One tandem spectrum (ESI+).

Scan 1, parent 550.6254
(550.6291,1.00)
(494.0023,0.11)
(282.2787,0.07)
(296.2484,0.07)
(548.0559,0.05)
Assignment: Ion formula probably C38H80N+. Retention 10.0 min.

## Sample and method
Acquired on: maXis
Method: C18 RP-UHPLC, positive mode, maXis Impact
Run type: blank
Data set: GFOP - Food - Plate15 grain
